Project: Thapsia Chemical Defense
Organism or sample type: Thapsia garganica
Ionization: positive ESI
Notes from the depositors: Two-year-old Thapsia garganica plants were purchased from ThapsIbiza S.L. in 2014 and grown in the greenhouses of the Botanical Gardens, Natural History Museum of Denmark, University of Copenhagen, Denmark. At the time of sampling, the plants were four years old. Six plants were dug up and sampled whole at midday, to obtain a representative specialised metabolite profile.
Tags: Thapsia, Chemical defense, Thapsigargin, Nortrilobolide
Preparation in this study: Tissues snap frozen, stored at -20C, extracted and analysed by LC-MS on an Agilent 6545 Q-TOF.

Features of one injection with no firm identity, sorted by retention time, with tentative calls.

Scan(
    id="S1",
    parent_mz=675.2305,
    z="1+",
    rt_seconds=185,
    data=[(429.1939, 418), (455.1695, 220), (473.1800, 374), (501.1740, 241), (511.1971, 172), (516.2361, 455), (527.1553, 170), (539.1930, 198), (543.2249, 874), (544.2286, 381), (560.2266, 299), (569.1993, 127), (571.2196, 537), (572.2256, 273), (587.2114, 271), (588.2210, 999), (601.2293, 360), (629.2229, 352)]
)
Ion formula probably C34H35N4O11+. Estimated probability 0.56.
Peaks:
- 516.2361 C31H34NO6+
- 560.2266 C32H34NO8+
- 587.2114 C31H31N4O8+ (C3H4O3 lost)
- 601.2293 C32H33N4O8+ (C2H2O3 lost)
- 629.2229 C33H33N4O9+ (CH2O2 lost)

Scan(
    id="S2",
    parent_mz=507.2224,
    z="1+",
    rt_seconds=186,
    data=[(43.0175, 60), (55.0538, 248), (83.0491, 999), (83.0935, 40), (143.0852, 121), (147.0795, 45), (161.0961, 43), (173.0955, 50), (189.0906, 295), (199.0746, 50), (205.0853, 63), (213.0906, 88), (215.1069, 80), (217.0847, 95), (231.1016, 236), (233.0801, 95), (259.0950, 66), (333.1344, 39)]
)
Ion formula probably C26H35O10+. Estimated probability 0.64.
Peaks:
- 43.0175 C2H3O+
- 55.0538 C4H7+
- 83.0491 C5H7O+
- 143.0852 C11H11+
- 147.0795 C10H11O+
- 161.0961 C11H13O+
- 173.0955 C12H13O+
- 189.0906 C12H13O2+
- 199.0746 C13H11O2+
- 205.0853 C12H13O3+
- 213.0906 C14H13O2+
- 215.1069 C14H15O2+
- 217.0847 C13H13O3+
- 231.1016 C14H15O3+
- 233.0801 C13H13O4+
- 259.0950 C15H15O4+

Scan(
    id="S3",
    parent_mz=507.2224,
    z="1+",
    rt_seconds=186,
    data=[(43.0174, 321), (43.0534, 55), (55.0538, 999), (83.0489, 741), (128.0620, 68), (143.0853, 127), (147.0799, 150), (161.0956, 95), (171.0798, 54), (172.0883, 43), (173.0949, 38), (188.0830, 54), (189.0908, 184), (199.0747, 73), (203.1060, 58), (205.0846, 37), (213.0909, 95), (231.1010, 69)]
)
Ion formula probably C26H35O10+. Estimated probability 0.59.
Peaks:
- 43.0174 C2H3O+
- 43.0534 C3H7+
- 55.0538 C4H7+
- 83.0489 C5H7O+
- 143.0853 C11H11+
- 147.0799 C10H11O+
- 161.0956 C11H13O+
- 171.0798 C12H11O+
- 189.0908 C12H13O2+
- 199.0747 C13H11O2+
- 203.1060 C13H15O2+
- 213.0909 C14H13O2+
- 231.1010 C14H15O3+

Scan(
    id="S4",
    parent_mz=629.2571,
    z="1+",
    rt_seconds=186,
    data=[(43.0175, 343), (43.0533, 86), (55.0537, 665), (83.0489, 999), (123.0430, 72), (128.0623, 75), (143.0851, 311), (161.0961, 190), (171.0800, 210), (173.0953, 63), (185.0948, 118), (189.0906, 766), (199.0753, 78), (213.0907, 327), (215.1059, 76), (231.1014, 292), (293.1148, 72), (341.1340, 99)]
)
Ion formula probably C31H42NaO12+. A better scan would help confirm this. Estimated probability 0.79.
Peaks:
- 43.0175 C2H3O+
- 43.0533 C3H7+
- 55.0537 C4H7+
- 83.0489 C5H7O+
- 123.0430 C7H7O2+
- 143.0851 C11H11+
- 161.0961 C11H13O+
- 171.0800 C12H11O+
- 173.0953 C12H13O+
- 185.0948 C13H13O+
- 189.0906 C12H13O2+
- 199.0753 C13H11O2+
- 213.0907 C14H13O2+
- 215.1059 C14H15O2+
- 231.1014 C14H15O3+

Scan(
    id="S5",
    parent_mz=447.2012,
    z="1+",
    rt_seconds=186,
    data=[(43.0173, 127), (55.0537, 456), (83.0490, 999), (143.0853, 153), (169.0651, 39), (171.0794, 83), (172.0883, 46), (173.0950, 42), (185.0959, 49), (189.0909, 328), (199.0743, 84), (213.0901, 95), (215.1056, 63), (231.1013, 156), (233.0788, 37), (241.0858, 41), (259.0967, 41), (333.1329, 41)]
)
Ion C24H31O8+, likely [M+H]+ of C24H30O8; structure open. Estimated probability 0.80.
Peaks:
- 43.0173 C2H3O+
- 55.0537 C4H7+
- 83.0490 C5H7O+
- 143.0853 C11H11+
- 171.0794 C12H11O+
- 173.0950 C12H13O+
- 185.0959 C13H13O+
- 189.0909 C12H13O2+
- 199.0743 C13H11O2+
- 213.0901 C14H13O2+
- 215.1056 C14H15O2+
- 231.1013 C14H15O3+
- 241.0858 C15H13O3+
- 259.0967 C15H15O4+
- 333.1329 C18H21O6+

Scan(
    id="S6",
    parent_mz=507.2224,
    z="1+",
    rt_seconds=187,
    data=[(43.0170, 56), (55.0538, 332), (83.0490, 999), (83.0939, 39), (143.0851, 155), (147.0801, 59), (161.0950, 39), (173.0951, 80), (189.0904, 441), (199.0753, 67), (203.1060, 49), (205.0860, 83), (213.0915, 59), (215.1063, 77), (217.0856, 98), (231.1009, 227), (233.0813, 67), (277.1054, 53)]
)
Ion formula probably C26H35O10+. Estimated probability 0.64.
Peaks:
- 43.0170 C2H3O+
- 55.0538 C4H7+
- 83.0490 C5H7O+
- 143.0851 C11H11+
- 147.0801 C10H11O+
- 173.0951 C12H13O+
- 189.0904 C12H13O2+
- 199.0753 C13H11O2+
- 203.1060 C13H15O2+
- 205.0860 C12H13O3+
- 213.0915 C14H13O2+
- 215.1063 C14H15O2+
- 217.0856 C13H13O3+
- 231.1009 C14H15O3+
- 233.0813 C13H13O4+
- 277.1054 C15H17O5+

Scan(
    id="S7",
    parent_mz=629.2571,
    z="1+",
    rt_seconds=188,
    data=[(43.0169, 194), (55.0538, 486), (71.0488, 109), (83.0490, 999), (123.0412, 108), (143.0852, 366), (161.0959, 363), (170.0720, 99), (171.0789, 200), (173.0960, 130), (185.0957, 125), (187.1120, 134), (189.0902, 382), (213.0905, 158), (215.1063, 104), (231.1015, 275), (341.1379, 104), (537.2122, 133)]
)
Ion formula probably C31H42NaO12+. A better scan would help confirm this. Estimated probability 0.81.
Peaks:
- 43.0169 C2H3O+
- 55.0538 C4H7+
- 71.0488 C4H7O+
- 83.0490 C5H7O+
- 123.0412 C5H8NaO2+
- 143.0852 C11H11+
- 161.0959 C11H13O+
- 171.0789 C12H11O+
- 173.0960 C12H13O+
- 185.0957 C13H13O+
- 187.1120 C13H15O+
- 189.0902 C12H13O2+
- 213.0905 C14H13O2+
- 215.1063 C14H15O2+
- 231.1015 C14H15O3+
- 341.1379 C20H21O5+

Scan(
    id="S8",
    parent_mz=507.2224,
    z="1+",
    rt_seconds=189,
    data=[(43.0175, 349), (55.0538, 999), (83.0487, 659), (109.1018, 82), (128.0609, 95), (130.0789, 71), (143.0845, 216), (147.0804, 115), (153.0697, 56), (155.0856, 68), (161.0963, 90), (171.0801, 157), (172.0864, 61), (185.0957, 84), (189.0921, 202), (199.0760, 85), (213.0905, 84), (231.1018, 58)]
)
Ion formula probably C26H35O10+. Estimated probability 0.59.
Peaks:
- 43.0175 C2H3O+
- 55.0538 C4H7+
- 83.0487 C5H7O+
- 109.1018 C8H13+
- 143.0845 C11H11+
- 147.0804 C10H11O+
- 153.0697 C12H9+
- 155.0856 C12H11+
- 161.0963 C11H13O+
- 171.0801 C12H11O+
- 185.0957 C13H13O+
- 199.0760 C13H11O2+
- 213.0905 C14H13O2+
- 231.1018 C14H15O3+

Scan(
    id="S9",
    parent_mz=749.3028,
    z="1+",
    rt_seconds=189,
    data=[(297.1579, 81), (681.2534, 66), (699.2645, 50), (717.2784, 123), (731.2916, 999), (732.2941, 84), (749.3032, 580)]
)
Ion formula probably C38H45N4O12+. Estimated probability 0.65.
Possible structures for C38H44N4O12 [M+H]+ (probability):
- COC(=O)CCc1c(C)c2cc3[nH]c(cc4nc(cc5nc(cc1[nH]2)C(O)(CCC(=O)OC)C5(C)O)C(=O)C4(C)CC(=O)OC)C(=O)C3(C)CC(=O)OC 18%
- not listed 82%
Peaks:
- 297.1579 C18H21N2O2+
- 681.2534 C37H37N4O9+ (CH8O3 lost)
- 699.2645 C37H39N4O10+ (CH6O2 lost)
- 717.2784 C37H41N4O11+ (CH4O lost)
- 731.2916 C38H43N4O11+ (H2O lost)
- 749.3032 precursor

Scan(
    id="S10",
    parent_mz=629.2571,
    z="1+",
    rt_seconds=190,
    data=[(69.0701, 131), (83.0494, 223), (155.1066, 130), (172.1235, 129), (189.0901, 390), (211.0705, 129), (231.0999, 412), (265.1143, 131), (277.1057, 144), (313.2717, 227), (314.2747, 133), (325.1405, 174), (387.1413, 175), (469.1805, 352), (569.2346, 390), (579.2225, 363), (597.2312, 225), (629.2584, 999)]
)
Ion formula probably C31H42NaO12+. A better scan would help confirm this. Estimated probability 0.81.
Peaks:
- 69.0701 C5H9+
- 83.0494 C5H7O+
- 155.1066 C9H15O2+
- 172.1235 C13H16+•
- 189.0901 C12H13O2+
- 313.2717 C19H37O3+
- 469.1805 C24H30NaO8+
- 569.2346 C29H38NaO10+ (C2H4O2 lost)
- 597.2312 C30H38NaO11+ (CH4O lost)
- 629.2584 precursor

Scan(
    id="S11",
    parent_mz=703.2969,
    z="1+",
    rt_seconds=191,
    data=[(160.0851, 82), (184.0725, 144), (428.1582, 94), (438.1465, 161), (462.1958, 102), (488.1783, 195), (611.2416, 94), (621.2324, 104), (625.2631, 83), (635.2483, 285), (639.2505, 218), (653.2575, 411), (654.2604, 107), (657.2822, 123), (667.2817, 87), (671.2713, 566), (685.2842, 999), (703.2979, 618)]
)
Precursor loses H2O to 685.2842, CH4O to 671.2713.

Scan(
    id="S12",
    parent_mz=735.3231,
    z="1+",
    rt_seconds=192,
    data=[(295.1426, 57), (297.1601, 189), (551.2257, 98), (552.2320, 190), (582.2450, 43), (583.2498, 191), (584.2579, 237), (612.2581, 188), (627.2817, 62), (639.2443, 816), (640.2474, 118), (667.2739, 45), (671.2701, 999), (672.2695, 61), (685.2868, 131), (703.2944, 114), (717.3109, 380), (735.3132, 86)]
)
Precursor loses H2O to 717.3109, CH4O to 703.2944. Tentative formulas, best first: C38H47N4O11+ (100% of fragment height).

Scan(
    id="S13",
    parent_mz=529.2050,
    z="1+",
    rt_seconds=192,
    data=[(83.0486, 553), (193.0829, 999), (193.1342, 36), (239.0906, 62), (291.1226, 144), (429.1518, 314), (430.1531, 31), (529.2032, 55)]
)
Likely Neohelmanthicin A, CC=C(C)C(=O)OC(c1cc(OC)c2c(c1)OCO2)C(C)OC(=O)C(C)(O)C(C)OC(=O)C(C)=CC (C26H34O10, [M+Na]+). Estimated probability 0.72.
Possible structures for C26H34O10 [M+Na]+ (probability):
- Neohelmanthicin A, CC=C(C)C(=O)OC(c1cc(OC)c2c(c1)OCO2)C(C)OC(=O)C(C)(O)C(C)OC(=O)C(C)=CC 72%
- CC=C(C)C(=O)OC(c1cc(OC)c2c(c1)OCO2)C(C)OC(=O)C(C)(OC(=O)C(C)=CC)C(C)O 3%
- not listed 25%
Peaks:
- 83.0486 C5H7O+ from *C(=O)C(C)=CC
- 193.0829 C9H14NaO3+
- 239.0906 C12H15O5+
- 291.1226 C16H19O5+ from *C(C)C(OC(=O)C(C)=CC)c1cc(OC)c2c(c1)OCO2
- 529.2032 precursor

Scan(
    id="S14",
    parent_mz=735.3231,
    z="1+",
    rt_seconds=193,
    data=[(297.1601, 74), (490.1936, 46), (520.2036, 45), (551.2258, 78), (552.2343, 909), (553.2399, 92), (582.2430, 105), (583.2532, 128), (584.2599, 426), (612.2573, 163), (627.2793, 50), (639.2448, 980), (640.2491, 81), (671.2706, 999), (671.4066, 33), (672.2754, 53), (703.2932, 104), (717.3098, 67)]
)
Precursor loses CH4O to 703.2932. Tentative formulas, best first: C39H51N4O6S2+ (98% of fragment height).

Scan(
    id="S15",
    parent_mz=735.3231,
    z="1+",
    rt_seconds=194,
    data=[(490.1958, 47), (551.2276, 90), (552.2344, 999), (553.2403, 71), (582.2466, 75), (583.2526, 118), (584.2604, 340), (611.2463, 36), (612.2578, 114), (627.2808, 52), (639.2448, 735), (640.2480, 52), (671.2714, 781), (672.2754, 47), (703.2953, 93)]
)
Tentative formulas, best first: C39H51N4O6S2+ (100% of fragment height).

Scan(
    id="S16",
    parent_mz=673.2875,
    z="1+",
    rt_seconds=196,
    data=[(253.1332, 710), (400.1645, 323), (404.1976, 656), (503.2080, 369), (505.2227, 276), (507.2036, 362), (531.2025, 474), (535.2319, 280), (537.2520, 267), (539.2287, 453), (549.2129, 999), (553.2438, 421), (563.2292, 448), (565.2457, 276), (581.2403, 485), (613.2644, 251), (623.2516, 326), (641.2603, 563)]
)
Ion C36H41N4O9+, likely [M+H]+ of C36H40N4O9; structure open. Estimated probability 0.79.
Peaks:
- 253.1332 C16H17N2O+
- 400.1645 C24H22N3O3+
- 549.2129 C31H33O9+
- 581.2403 C33H33N4O6+ (C3H8O3 lost)
- 613.2644 C34H37N4O7+ (C2H4O2 lost)
- 623.2516 C35H35N4O7+ (CH6O2 lost)
- 641.2603 C35H37N4O8+ (CH4O lost)

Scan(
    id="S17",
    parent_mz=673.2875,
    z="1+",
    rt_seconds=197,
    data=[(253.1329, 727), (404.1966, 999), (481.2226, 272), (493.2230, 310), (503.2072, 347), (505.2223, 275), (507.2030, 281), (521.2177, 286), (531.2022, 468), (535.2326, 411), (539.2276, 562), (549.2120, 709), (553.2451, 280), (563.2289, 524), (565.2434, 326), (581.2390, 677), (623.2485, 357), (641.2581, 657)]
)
Ion C36H41N4O9+, likely [M+H]+ of C36H40N4O9; structure open. Estimated probability 0.79.
Peaks:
- 253.1329 C16H17N2O+
- 404.1966 C24H26N3O3+
- 493.2230 C30H29N4O3+
- 503.2072 C30H31O7+
- 531.2022 C31H31O8+
- 549.2120 C31H33O9+
- 581.2390 C33H33N4O6+ (C3H8O3 lost)
- 623.2485 C35H35N4O7+ (CH6O2 lost)
- 641.2581 C35H37N4O8+ (CH4O lost)

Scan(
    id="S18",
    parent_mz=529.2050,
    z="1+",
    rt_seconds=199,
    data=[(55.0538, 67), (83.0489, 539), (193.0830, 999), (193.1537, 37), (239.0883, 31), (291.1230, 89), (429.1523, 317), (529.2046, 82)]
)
Likely Neohelmanthicin A, CC=C(C)C(=O)OC(c1cc(OC)c2c(c1)OCO2)C(C)OC(=O)C(C)(O)C(C)OC(=O)C(C)=CC (C26H34O10, [M+Na]+). Likely class: Benzodioxoles. Estimated probability 0.73.
Possible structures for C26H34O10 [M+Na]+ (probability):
- Neohelmanthicin A, CC=C(C)C(=O)OC(c1cc(OC)c2c(c1)OCO2)C(C)OC(=O)C(C)(O)C(C)OC(=O)C(C)=CC 73%
- CC=C(C)C(=O)OC(c1cc(OC)c2c(c1)OCO2)C(C)OC(=O)C(C)(OC(=O)C(C)=CC)C(C)O 3%
- not listed 24%
Peaks:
- 55.0538 C4H7+ from *C(C)=CC
- 83.0489 C5H7O+ from *C(=O)C(C)=CC
- 193.0830 C9H14NaO3+
- 291.1230 C16H19O5+ from *C(C)C(OC(=O)C(C)=CC)c1cc(OC)c2c(c1)OCO2
- 529.2046 precursor

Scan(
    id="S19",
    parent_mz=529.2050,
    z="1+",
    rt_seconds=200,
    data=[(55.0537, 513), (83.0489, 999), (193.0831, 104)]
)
[M+Na]+ of C26H34O10; best candidate, uncertain: Neohelmanthicin A, CC=C(C)C(=O)OC(c1cc(OC)c2c(c1)OCO2)C(C)OC(=O)C(C)(O)C(C)OC(=O)C(C)=CC. Estimated probability 0.60.
Possible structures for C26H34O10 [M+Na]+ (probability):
- Neohelmanthicin A, CC=C(C)C(=O)OC(c1cc(OC)c2c(c1)OCO2)C(C)OC(=O)C(C)(O)C(C)OC(=O)C(C)=CC 60%
- not listed 40%
Peaks:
- 55.0537 C4H7+
- 83.0489 C5H7O+
- 193.0831 C9H14NaO3+

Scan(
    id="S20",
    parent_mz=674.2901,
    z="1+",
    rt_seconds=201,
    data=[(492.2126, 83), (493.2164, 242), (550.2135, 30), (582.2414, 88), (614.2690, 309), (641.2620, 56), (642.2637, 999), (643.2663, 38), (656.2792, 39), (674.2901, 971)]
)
Ion C36H41N4O9+, likely [M+H]+ of C36H40N4O9; structure open. Likely class: Tetrapyrroles and derivatives. The selected precursor is its M+1 isotope peak. Estimated probability 0.87.

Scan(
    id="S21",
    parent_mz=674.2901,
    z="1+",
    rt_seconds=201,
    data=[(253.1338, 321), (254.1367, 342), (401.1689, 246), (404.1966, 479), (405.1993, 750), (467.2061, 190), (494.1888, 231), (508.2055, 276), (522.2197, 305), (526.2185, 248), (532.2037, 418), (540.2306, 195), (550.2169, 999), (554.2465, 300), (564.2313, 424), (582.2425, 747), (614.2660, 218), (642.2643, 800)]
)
Ion C36H41N4O9+, likely [M+H]+ of C36H40N4O9; structure open. The selected precursor is its M+1 isotope peak. Estimated probability 0.73.

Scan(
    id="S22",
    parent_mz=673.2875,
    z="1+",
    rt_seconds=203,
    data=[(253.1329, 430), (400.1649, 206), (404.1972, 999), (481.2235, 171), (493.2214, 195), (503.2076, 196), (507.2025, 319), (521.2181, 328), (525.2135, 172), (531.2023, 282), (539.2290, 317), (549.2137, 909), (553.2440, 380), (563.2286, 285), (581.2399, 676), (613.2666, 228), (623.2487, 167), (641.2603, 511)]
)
Ion C36H41N4O9+, likely [M+H]+ of C36H40N4O9; structure open. Estimated probability 0.81.
Peaks:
- 253.1329 C16H17N2O+
- 400.1649 C24H22N3O3+
- 531.2023 C31H31O8+
- 581.2399 C33H33N4O6+ (C3H8O3 lost)
- 613.2666 C34H37N4O7+ (C2H4O2 lost)
- 623.2487 C35H35N4O7+ (CH6O2 lost)
- 641.2603 C35H37N4O8+ (CH4O lost)

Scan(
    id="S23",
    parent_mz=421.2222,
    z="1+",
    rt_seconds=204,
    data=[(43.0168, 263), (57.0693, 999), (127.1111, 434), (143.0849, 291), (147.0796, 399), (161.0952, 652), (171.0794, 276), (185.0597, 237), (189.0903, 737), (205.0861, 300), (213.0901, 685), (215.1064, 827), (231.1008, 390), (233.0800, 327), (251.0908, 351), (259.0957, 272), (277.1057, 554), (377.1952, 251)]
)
Ion formula probably C23H33O7+. Estimated probability 0.59.
Peaks:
- 43.0168 C2H3O+
- 57.0693 C4H9+
- 127.1111 C8H15O+
- 143.0849 C11H11+
- 147.0796 C10H11O+
- 161.0952 C11H13O+
- 171.0794 C12H11O+
- 185.0597 C12H9O2+
- 189.0903 C12H13O2+
- 205.0861 C12H13O3+
- 213.0901 C14H13O2+
- 215.1064 C14H15O2+
- 231.1008 C14H15O3+
- 233.0800 C13H13O4+
- 251.0908 C13H15O5+
- 259.0957 C15H15O4+
- 277.1057 C15H17O5+
- 377.1952 C21H29O6+ (C2H4O lost)

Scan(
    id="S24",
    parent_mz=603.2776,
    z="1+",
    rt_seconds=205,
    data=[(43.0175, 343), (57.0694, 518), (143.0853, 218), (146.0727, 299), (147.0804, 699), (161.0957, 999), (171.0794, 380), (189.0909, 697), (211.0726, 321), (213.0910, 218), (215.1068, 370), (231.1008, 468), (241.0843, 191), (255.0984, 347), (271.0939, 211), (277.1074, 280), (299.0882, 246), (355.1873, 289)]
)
Ion C30H44NaO11+, likely [M+Na]+ of C30H44O11; structure open. Estimated probability 0.82.
Possible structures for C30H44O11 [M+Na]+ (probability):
- CC=C(C)C(=O)OC1C(C)=C2C(C1OC(=O)CCCCCCC)C(C)(OC(C)=O)CC(O)C1(O)C2OC(=O)C1(C)O 43%
- CC=C(C)C(=O)OC1C(C)=C2C(C1OC(=O)CCCCCCC)C(C)(OC(C)=O)CC1OC(=O)C(C)(O)C1(O)C2O 8%
- not listed 49%
Peaks:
- 43.0175 C2H3O+
- 57.0694 C4H9+
- 143.0853 C11H11+
- 146.0727 C10H10O+•
- 147.0804 C10H11O+
- 161.0957 C11H13O+
- 171.0794 C12H11O+
- 189.0909 C12H13O2+
- 211.0726 C12H12NaO2+
- 213.0910 C14H13O2+
- 215.1068 C14H15O2+
- 231.1008 C14H15O3+
- 255.0984 C14H16NaO3+
- 277.1074 C15H17O5+
- 299.0882 C15H16NaO5+

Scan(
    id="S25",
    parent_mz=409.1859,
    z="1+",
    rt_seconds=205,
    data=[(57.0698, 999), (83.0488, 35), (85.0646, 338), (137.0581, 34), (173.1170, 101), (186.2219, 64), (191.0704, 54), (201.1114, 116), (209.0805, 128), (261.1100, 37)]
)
Ion formula probably C21H29O8+. Estimated probability 0.51.
Peaks:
- 57.0698 C4H9+
- 85.0646 C5H9O+
- 173.1170 C9H17O3+
- 191.0704 C11H11O3+
- 201.1114 C10H17O4+
- 209.0805 C11H13O4+
